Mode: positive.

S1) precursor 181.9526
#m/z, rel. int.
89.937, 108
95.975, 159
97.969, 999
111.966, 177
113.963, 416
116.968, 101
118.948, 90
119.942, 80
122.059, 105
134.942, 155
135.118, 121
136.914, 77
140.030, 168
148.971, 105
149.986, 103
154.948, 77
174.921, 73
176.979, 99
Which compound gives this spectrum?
Reads as inorganic or metal-containing ion. Retention 58 s.

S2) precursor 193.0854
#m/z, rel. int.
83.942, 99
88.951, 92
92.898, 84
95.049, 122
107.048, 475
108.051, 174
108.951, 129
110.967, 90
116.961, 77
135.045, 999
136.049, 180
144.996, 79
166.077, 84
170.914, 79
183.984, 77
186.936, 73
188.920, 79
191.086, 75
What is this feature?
Tentative composition C11H13O3+. The call may need more than this one scan. Retention 62 s.
Candidates for C11H12O3 [M+H]+, with the chance of each: Piperonyl acetone, CC(=O)CCc1ccc2c(c1)OCO2 0.17 | 2,2-dimethyl-4H-1,3-benzodioxine-6-carbaldehyde, CC1(C)OCc2cc(C=O)ccc2O1 0.05 | none of these 0.78
Fragment ions: 135.045 C8H7O2+ loss of C3H6O | 107.048 C7H7O+ loss of C4H6O2 | 95.049 C6H7O+ loss of C5H6O2

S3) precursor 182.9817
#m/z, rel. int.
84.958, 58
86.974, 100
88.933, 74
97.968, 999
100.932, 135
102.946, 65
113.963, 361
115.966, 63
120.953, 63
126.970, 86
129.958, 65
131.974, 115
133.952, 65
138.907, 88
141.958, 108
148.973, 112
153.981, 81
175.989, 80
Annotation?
Reads as inorganic or metal-containing ion. Retention 64 s.

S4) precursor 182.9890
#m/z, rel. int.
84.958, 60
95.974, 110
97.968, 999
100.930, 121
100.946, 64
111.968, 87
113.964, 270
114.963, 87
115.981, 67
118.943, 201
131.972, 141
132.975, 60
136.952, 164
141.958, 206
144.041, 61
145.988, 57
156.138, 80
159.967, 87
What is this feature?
Reads as inorganic or metal-containing ion. Retention 66 s.

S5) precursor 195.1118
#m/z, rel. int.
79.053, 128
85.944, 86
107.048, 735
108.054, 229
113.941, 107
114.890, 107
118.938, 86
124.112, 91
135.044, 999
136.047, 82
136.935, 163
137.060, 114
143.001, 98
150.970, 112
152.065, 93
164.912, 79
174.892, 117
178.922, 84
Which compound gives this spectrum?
The ion is C10H15N2O2+. This scan alone may not settle the call. Retention 79 s.
Candidates for C10H14N2O2 [M+H]+, with the chance of each: 2-aminoethyl 4-(aminomethyl)benzoate, NCCOC(=O)c1ccc(CN)cc1 0.05 | N-(2-aminoethyl)-2-(4-hydroxyphenyl)acetamide, NCCNC(=O)Cc1ccc(O)cc1 0.03 | 4-[(2-aminoethylamino)methyl]benzoic acid, NCCNCc1ccc(C(=O)O)cc1 0.03 | none of these 0.89
Fragment ions: 137.060 C8H9O2+ loss of C2H6N2 | 135.044 C8H7O2+ loss of C2H8N2 | 124.112 C8H14N+ loss of C2HNO2 | 107.048 C7H7O+ loss of C3H8N2O

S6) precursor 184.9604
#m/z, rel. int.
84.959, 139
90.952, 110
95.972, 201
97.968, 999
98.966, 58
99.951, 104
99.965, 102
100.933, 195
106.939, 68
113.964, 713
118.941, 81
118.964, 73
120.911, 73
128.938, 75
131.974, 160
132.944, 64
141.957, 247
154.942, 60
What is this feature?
Reads as inorganic or metal-containing ion. Retention 89 s.

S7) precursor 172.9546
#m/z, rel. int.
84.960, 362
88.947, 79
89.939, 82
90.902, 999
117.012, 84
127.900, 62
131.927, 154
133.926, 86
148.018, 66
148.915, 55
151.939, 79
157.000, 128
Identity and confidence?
Reads as inorganic or metal-containing ion. Retention 89 s.

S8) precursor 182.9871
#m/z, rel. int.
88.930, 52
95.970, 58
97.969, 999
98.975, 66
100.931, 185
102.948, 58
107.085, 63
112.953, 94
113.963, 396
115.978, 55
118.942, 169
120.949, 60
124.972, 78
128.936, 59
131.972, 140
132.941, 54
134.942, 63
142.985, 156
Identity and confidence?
Reads as inorganic or metal-containing ion. Retention 110 s.

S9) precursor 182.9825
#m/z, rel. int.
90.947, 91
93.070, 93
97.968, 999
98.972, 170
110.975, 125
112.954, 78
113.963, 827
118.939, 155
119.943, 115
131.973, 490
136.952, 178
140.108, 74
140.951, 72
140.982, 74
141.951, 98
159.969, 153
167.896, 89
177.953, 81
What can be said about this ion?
Reads as inorganic or metal-containing ion. Retention 120 s.

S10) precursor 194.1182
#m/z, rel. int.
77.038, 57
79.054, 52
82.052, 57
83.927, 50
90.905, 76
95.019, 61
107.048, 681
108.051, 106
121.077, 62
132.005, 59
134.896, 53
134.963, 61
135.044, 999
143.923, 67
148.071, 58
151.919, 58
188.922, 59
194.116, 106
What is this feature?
Tentative composition C11H16NO2+. This scan alone may not settle the call. Retention 129 s.
Fragment ions: 194.116 C11H16NO2+ (precursor) | 135.044 C8H7O2+ loss of C3H9N | 79.054 C6H7+ | 77.038 C6H5+

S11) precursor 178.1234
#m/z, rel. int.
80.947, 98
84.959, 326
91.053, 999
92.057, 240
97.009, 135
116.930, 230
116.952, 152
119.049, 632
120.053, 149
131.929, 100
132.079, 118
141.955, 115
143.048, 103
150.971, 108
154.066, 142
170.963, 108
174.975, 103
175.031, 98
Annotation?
The ion is C11H16NO+. This scan alone may not settle the call. Some main peaks are unassigned, so the spectrum may be mixed. Retention 135 s.

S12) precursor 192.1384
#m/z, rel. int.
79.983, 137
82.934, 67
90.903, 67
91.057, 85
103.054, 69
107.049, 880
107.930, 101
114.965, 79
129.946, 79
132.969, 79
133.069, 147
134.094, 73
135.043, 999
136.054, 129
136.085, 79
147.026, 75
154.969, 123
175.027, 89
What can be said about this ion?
The ion is C12H18NO+. This scan alone may not settle the call. Some main peaks are unassigned, so the spectrum may be mixed. Retention 137 s.

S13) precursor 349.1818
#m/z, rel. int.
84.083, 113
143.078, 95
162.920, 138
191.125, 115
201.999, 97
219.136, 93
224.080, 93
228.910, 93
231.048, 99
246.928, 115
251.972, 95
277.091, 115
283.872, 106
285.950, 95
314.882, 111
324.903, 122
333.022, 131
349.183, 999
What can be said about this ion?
Tentative composition C18H23F2N4O+. This scan alone may not settle the call. Retention 144 s.

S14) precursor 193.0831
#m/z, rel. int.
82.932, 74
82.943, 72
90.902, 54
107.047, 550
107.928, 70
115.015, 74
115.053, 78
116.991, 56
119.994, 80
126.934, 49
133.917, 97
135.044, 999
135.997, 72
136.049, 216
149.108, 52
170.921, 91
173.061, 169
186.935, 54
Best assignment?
Tentative composition C9H14NaO3+. This scan alone may not settle the call. Retention 151 s.

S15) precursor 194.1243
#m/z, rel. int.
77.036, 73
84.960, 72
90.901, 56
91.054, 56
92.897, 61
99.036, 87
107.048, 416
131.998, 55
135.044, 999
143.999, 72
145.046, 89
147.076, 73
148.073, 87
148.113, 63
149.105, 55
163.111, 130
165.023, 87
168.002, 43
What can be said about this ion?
Small ions: 147.076 C5H11N2O3+. Retention 163 s.

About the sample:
Mass spectrometer: maXis
Method: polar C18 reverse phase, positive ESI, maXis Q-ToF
Run type: blank
Study: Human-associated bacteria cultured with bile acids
